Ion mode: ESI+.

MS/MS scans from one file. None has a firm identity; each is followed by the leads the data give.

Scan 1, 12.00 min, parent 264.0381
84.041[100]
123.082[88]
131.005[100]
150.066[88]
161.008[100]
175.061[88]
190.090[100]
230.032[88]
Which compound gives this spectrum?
Ion formula probably C7H16KNO5P+. Another ion of the same compound would help confirm this.

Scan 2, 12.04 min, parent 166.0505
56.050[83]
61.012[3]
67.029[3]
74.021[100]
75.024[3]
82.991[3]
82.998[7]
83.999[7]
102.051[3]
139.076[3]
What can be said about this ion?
[M+H]+ of C5H11NO3S, probably Methionine sulfoxide, C[S+]([O-])CCC(N)C(=O)O. Some main peaks are unassigned, so the spectrum may be mixed.

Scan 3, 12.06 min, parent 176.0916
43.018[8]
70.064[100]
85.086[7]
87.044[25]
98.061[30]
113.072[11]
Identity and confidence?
Tentatively Spermidic acid, O=C(O)CCCNCCC(=O)O (C7H13NO4, [M+H]+).
Peak formulas, by exact mass: 43.018 C2H3O+; 70.064 C4H8N+; 87.044 C4H7O2+ (loss of C3H7NO2); 98.061 C5H8NO+ (loss of C2H6O3)
Possible structures for C7H13NO4 [M+H]+ (probability): Spermidic acid, O=C(O)CCCNCCC(=O)O (68%); other (32%)

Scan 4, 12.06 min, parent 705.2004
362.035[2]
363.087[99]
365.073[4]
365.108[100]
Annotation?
Ion formula probably C31H38NaO17+.
Peak formulas, by exact mass: 365.073 C13H17O12+

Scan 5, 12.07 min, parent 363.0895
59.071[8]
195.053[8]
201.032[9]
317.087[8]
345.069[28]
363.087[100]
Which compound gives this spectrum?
Composition C12H20NaO11+; not identified further. Another ion of the same compound would help confirm this.

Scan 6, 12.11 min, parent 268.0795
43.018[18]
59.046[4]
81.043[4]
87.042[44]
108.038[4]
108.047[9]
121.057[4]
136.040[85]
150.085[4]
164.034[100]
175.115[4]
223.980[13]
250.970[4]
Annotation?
Ion formula probably C12H14NO6+.
Peak formulas, by exact mass: 43.018 C2H3O+; 136.040 C7H6NO2+; 164.034 C8H6NO3+

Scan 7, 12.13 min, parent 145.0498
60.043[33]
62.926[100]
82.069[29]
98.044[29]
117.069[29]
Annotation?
Ion formula probably C6H9O4+. Another ion of the same compound would help confirm this. Some main peaks are unassigned, so the spectrum may be mixed.

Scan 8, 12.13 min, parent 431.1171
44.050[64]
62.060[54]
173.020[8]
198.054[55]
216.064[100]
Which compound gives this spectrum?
Ion formula probably C10H29N2O12P2+.
Peak formulas, by exact mass: 44.050 C2H6N+; 62.060 C2H8NO+; 198.054 C5H13NO5P+; 216.064 C5H15NO6P+
